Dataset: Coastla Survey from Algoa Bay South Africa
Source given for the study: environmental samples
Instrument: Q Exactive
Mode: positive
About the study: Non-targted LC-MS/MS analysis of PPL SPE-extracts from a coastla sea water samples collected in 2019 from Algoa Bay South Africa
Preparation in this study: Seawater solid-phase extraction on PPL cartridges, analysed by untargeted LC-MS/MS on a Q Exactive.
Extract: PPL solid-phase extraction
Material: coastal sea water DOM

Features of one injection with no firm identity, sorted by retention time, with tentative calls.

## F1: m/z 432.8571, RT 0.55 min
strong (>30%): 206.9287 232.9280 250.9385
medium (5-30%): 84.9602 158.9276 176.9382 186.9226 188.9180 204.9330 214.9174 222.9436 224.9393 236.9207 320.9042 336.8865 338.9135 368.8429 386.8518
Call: Likely inorganic or metal-containing ion.

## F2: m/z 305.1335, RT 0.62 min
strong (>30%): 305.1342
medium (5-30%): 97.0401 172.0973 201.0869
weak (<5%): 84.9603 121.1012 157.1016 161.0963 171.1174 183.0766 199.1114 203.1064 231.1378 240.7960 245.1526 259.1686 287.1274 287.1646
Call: By mass alone: 172.0973 C8H14NO3+, 97.0401 C4H5N2O+. Formula candidates: C12H21N2O7+ 0.38. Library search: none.

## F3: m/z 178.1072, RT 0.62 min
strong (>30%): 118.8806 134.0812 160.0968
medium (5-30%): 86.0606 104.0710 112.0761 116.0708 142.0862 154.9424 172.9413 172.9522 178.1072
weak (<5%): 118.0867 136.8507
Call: Ion C7H16NO4+, likely [M+H]+ of C7H15NO4; structure open.
Candidates for C7H15NO4 [M+H]+, with the chance of each: 25% N-methyldeoxynojirimycin, CN1CC(O)C(O)C(O)C1CO | 7% 2-[(1R)-1,2-dihydroxyethyl]-1-methylpyrrolidine-3,4-diol, CN1CC(O)C(O)C1C(O)CO | 6% 4-amino-4,6-dimethyloxane-2,5,5-triol, CC1OC(O)CC(C)(N)C1(O)O | 62% something else
Assigned peaks: 178.1072 C7H16NO4+ precursor | 160.0968 C7H14NO3+ (loss of H2O) | 142.0862 C7H12NO2+ (loss of 2 H2O) | 134.0812 C5H12NO3+ (loss of C2H4O) | 118.0867 C5H12NO2+ (loss of C2H4O2) | 116.0708 C5H10NO2+ (loss of C2H6O2) | 112.0761 C6H10NO+ (loss of CH6O3) | 104.0710 C4H10NO2+ (loss of C3H6O2) | 86.0606 C4H8NO+ (loss of C3H8O3)
